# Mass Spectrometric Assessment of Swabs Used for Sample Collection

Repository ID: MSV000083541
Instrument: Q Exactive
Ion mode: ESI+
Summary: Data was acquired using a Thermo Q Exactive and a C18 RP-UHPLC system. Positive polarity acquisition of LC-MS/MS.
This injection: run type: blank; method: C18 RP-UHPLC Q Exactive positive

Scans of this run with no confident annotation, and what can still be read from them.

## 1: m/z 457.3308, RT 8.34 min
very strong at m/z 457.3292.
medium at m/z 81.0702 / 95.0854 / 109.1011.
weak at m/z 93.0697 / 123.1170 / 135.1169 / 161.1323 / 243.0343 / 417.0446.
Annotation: Ion formula probably C29H45O4+. (p = 0.69).
Possible structures for C29H44O4 [M+H]+ (probability): CC(=O)OC1C=CC2(C)C(=CC(=O)C3C2CCC2(C)C(C(C)CCCC(C)(C)O)CCC32)C1: 12%; Diosgenin acetate, CC(=O)OC1CCC2(C)C(=CCC3C2CCC2(C)C3CC3OC4(CCC(C)CO4)C(C)C32)C1: 4%; none of these: 84%
Annotated peaks: m/z 457.3292 C29H45O4+ precursor; m/z 161.1323 C12H17+; m/z 135.1169 C10H15+; m/z 123.1170 C9H15+; m/z 109.1011 C8H13+; m/z 95.0854 C7H11+; m/z 93.0697 C7H9+; m/z 81.0702 C6H9+

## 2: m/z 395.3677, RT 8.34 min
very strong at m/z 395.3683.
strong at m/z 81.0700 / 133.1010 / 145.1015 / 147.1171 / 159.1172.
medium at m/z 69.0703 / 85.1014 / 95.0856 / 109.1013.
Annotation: C29H47+; most likely C29H50O2 as [M+H-2H2O]+. No structure assigned. Class: Steroids and steroid derivatives. (p = 0.86).
Annotated peaks: m/z 395.3683 C29H47+ precursor; m/z 159.1172 C12H15+; m/z 147.1171 C11H15+; m/z 145.1015 C11H13+; m/z 133.1010 C10H13+; m/z 109.1013 C8H13+; m/z 95.0856 C7H11+; m/z 85.1014 C6H13+; m/z 81.0700 C6H9+; m/z 69.0703 C5H9+

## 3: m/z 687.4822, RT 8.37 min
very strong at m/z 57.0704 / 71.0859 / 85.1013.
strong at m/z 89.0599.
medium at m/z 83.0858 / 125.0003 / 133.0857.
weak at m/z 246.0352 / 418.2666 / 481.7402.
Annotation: Fragments with one fitting formula: 89.0599 C4H9O2+, 85.1013 C6H13+, 83.0858 C6H11+, 71.0859 C5H11+, 57.0704 C4H9+. Formula candidates: C33H73N2O8P2+, score 0.17. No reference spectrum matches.

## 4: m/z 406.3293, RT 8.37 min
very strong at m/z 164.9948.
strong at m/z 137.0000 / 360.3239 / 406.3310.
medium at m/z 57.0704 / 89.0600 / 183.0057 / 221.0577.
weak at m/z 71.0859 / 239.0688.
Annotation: Losses from the precursor: CH2O2 to 360.3239. Fragments with one fitting formula: 89.0600 C4H9O2+, 71.0859 C5H11+, 57.0704 C4H9+. Formula: undetermined. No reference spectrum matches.

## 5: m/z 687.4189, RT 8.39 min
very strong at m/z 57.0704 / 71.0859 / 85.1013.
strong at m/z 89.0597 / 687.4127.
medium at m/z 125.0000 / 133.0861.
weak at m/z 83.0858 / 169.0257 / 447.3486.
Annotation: Fragments with one fitting formula: 133.0861 C6H13O3+, 89.0597 C4H9O2+, 85.1013 C6H13+, 83.0858 C6H11+, 71.0859 C5H11+, 57.0704 C4H9+. Formula: undetermined. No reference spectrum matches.

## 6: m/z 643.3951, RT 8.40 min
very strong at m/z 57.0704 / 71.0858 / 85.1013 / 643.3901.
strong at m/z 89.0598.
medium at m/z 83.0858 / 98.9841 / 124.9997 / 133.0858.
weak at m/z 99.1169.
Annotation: Fragments with one fitting formula: 99.1169 C7H15+, 89.0598 C4H9O2+, 85.1013 C6H13+, 83.0858 C6H11+, 71.0858 C5H11+, 57.0704 C4H9+. Formula: undetermined. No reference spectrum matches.

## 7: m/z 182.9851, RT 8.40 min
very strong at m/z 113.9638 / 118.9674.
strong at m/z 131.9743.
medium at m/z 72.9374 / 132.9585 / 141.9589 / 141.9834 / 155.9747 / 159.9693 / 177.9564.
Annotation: Likely inorganic or metal-containing ion. (p = 0.80)

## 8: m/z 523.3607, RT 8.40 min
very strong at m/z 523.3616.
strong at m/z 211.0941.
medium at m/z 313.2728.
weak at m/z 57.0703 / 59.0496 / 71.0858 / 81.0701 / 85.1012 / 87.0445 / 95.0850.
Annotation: Ion formula probably C28H52NaO7+.
Annotated peaks: m/z 523.3616 C28H52NaO7+ precursor; m/z 313.2728 C19H37O3+; m/z 211.0941 C9H16NaO4+; m/z 95.0850 C7H11+; m/z 87.0445 C4H7O2+; m/z 85.1012 C6H13+; m/z 81.0701 C6H9+; m/z 71.0858 C5H11+; m/z 59.0496 C3H7O+; m/z 57.0703 C4H9+

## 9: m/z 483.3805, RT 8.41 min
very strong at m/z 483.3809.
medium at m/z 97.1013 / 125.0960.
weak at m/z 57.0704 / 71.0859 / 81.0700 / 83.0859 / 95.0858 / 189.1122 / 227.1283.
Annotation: Fragments with one fitting formula: 97.1013 C7H13+, 95.0858 C7H11+, 83.0859 C6H11+, 81.0700 C6H9+, 71.0859 C5H11+, 57.0704 C4H9+. Formula candidates: C27H51N2O5+, score 0.21; C32H51O3+, score 0.17. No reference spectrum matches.

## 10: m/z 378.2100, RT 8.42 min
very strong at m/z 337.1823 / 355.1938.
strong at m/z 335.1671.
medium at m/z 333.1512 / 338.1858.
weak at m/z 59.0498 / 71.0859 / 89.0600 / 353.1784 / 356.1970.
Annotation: Fragments with one fitting formula: 89.0600 C4H9O2+, 59.0498 C3H7O+. Formula: undetermined. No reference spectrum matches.

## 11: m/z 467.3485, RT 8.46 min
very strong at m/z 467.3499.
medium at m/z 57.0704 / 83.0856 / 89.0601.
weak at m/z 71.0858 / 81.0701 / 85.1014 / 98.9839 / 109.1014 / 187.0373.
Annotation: Ion formula probably C24H52O6P+. (p = 0.54).
Possible structures for C24H51O6P [M+H]+ (probability): bis(2-decoxyethyl) hydrogen phosphate, CCCCCCCCCCOCCOP(=O)(O)OCCOCCCCCCCCCC: 30%; none of these: 70%
Annotated peaks: m/z 467.3499 C24H52O6P+ precursor; m/z 187.0373 C4H12O6P+; m/z 109.1014 C8H13+; m/z 98.9839 H4O4P+; m/z 85.1014 C6H13+; m/z 83.0856 C6H11+; m/z 81.0701 C6H9+; m/z 71.0858 C5H11+; m/z 57.0704 C4H9+

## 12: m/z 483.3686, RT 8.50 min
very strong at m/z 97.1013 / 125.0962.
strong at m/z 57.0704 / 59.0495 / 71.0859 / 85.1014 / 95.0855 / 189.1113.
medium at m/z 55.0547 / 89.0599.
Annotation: Formula candidates: C28H51O6+, score 0.80. If right, neutral C28H50O6, [M+H]+. Under C28H51O6+: fragment formulas: 189.1113 C9H17O4+, 125.0962 C8H13O+, 97.1013 C7H13+, 95.0855 C7H11+, 85.1014 C6H13+, 71.0859 C5H11+, 59.0495 C3H7O+, 57.0704 C4H9+, 55.0547 C4H7+. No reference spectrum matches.

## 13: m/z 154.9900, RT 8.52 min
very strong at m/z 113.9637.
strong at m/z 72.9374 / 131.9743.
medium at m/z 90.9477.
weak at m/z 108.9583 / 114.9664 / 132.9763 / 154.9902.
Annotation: Likely inorganic or metal-containing ion. (p = 0.80)

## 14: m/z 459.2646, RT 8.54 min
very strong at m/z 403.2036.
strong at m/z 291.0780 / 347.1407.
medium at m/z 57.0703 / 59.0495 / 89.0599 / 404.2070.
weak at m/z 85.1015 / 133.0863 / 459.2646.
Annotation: Ion formula probably C27H40O4P+. (p = 0.54).
Annotated peaks: m/z 459.2646 C27H40O4P+ precursor; m/z 403.2036 C23H32O4P+; m/z 347.1407 C19H24O4P+; m/z 291.0780 C15H16O4P+; m/z 85.1015 C6H13+; m/z 59.0495 C3H7O+; m/z 57.0703 C4H9+

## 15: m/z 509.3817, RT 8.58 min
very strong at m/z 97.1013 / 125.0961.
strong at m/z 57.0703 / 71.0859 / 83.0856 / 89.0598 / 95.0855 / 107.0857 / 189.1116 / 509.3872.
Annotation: Ion formula probably C30H53O6+. (p = 0.59).
Annotated peaks: m/z 509.3872 C30H53O6+ precursor; m/z 189.1116 C9H17O4+; m/z 125.0961 C8H13O+; m/z 107.0857 C8H11+; m/z 97.1013 C7H13+; m/z 95.0855 C7H11+; m/z 83.0856 C6H11+; m/z 71.0859 C5H11+; m/z 57.0703 C4H9+

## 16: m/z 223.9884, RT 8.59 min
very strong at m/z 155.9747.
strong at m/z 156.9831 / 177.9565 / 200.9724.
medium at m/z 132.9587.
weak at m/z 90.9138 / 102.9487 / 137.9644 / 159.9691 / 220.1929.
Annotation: Likely inorganic or metal-containing ion. (p = 0.80)

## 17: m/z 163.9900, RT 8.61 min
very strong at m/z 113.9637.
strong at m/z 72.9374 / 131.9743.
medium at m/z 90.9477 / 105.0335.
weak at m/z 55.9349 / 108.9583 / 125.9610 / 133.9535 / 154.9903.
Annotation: Likely inorganic or metal-containing ion. (p = 0.80)

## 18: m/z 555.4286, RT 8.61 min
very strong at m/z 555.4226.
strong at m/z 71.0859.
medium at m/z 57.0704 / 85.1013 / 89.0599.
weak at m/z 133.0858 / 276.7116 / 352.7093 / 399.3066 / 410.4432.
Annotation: Fragments with one fitting formula: 89.0599 C4H9O2+, 85.1013 C6H13+, 71.0859 C5H11+, 57.0704 C4H9+. Formula: undetermined. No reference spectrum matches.

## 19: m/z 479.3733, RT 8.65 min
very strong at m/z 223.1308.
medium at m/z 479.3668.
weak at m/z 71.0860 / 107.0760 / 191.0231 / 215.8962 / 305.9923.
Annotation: Ion formula probably C29H51O5+.

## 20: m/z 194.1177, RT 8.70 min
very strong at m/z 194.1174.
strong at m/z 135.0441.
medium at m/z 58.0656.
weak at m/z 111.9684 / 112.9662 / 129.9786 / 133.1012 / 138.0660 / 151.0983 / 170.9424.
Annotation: C11H16NO2+; most likely C11H15NO2 as [M+H]+. No structure assigned. This scan alone may not settle the call. (p = 0.83).
Annotated peaks: m/z 194.1174 C11H16NO2+ precursor; m/z 135.0441 C8H7O2+; m/z 58.0656 C3H8N+

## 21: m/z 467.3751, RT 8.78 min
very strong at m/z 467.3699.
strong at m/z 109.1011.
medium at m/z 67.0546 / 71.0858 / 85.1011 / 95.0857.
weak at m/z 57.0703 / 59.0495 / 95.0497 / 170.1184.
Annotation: Fragments with one fitting formula: 170.1184 C9H16NO2+, 109.1011 C8H13+, 95.0857 C7H11+, 95.0497 C6H7O+, 85.1011 C6H13+, 71.0858 C5H11+, 67.0546 C5H7+, 59.0495 C3H7O+, 57.0703 C4H9+. Formula candidates: C29H47N4O+, score 0.15. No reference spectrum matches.

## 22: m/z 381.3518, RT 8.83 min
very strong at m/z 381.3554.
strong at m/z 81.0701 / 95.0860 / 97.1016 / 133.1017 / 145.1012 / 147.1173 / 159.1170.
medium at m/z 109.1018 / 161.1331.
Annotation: Formula candidates: C28H45+, score 0.88. Under C28H45+: fragment formulas: 161.1331 C12H17+, 159.1170 C12H15+, 147.1173 C11H15+, 145.1012 C11H13+, 133.1017 C10H13+, 109.1018 C8H13+, 97.1016 C7H13+, 95.0860 C7H11+, 81.0701 C6H9+. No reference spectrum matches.

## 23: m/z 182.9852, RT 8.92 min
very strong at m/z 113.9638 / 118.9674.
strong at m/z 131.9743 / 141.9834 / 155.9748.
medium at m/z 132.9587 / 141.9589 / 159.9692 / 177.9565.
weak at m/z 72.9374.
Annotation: Likely inorganic or metal-containing ion. (p = 0.80)

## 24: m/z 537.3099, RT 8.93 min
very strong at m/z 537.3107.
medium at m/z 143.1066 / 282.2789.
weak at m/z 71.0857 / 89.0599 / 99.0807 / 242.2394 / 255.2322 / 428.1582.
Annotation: Ion formula probably C31H47NaO4P+. Another ion of the same compound would help confirm this.

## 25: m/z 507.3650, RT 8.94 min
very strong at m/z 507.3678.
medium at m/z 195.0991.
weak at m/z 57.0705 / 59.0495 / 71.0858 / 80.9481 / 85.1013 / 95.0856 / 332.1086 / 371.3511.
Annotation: Ion formula probably C28H52NaO6+. (p = 0.51).
Annotated peaks: m/z 507.3678 C28H52NaO6+ precursor; m/z 371.3511 C23H47O3+; m/z 195.0991 C9H16NaO3+; m/z 95.0856 C7H11+; m/z 85.1013 C6H13+; m/z 71.0858 C5H11+; m/z 59.0495 C3H7O+; m/z 57.0705 C4H9+

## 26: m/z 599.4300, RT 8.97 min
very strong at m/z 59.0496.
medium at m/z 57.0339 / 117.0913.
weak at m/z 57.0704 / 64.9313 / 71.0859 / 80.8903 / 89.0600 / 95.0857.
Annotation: Formula candidates: C37H59O6+, score 0.81. If right, neutral C37H58O6, [M+H]+. Under C37H59O6+: fragment formulas: 117.0913 C6H13O2+, 95.0857 C7H11+, 71.0859 C5H11+, 59.0496 C3H7O+, 57.0704 C4H9+, 57.0339 C3H5O+. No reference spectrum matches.

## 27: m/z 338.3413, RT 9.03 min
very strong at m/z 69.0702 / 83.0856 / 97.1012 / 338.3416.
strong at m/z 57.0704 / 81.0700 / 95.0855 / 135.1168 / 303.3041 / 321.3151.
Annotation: C22H44NO+; most likely C22H43NO as [M+H]+. No structure assigned. Class: Fatty Acyls. (p = 0.96).
Annotated peaks: m/z 338.3416 C22H44NO+ precursor; m/z 321.3151 C22H41O+; m/z 303.3041 C22H39+; m/z 135.1168 C10H15+; m/z 97.1012 C7H13+; m/z 95.0855 C7H11+; m/z 83.0856 C6H11+; m/z 81.0700 C6H9+; m/z 69.0702 C5H9+; m/z 57.0704 C4H9+

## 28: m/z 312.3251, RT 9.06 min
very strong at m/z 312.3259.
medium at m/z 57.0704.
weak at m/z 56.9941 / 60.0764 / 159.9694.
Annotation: Ion formula C20H42NO+; adduct and structure open.

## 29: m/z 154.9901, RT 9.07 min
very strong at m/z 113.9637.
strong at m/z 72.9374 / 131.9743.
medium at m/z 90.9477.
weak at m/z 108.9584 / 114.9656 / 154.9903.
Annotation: Likely inorganic or metal-containing ion. (p = 0.80)

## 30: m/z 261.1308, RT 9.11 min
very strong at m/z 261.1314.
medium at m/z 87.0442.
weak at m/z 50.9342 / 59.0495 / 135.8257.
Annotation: Tentatively pentaethylene glycol, OCCOCCOCCOCCOCCO (C10H22O6, [M+Na]+). Another ion of the same compound would help confirm this. (p = 0.51).
Annotated peaks: m/z 261.1314 C10H22NaO6+ precursor; m/z 87.0442 C4H7O2+; m/z 59.0495 C3H7O+

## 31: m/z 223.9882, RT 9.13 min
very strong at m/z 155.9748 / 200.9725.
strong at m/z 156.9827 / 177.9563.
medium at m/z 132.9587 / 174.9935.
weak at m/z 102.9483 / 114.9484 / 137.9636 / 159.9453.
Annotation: Likely inorganic or metal-containing ion. (p = 0.80)

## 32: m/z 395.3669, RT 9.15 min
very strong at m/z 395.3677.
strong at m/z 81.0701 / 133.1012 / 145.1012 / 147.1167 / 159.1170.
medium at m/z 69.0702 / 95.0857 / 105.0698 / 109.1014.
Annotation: C29H47+; most likely C29H50O2 as [M+H-2H2O]+. No structure assigned. Class: Steroids and steroid derivatives. (p = 0.86).
Annotated peaks: m/z 395.3677 C29H47+ precursor; m/z 159.1170 C12H15+; m/z 147.1167 C11H15+; m/z 145.1012 C11H13+; m/z 133.1012 C10H13+; m/z 109.1014 C8H13+; m/z 105.0698 C8H9+; m/z 95.0857 C7H11+; m/z 81.0701 C6H9+; m/z 69.0702 C5H9+

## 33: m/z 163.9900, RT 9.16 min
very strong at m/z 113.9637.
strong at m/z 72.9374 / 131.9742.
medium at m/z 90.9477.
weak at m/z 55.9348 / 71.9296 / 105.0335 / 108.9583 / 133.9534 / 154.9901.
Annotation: Likely inorganic or metal-containing ion. (p = 0.80)

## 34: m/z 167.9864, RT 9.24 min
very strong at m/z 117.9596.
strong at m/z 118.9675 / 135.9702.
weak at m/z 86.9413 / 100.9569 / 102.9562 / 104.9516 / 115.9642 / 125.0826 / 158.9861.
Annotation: Likely inorganic or metal-containing ion. (p = 0.80)
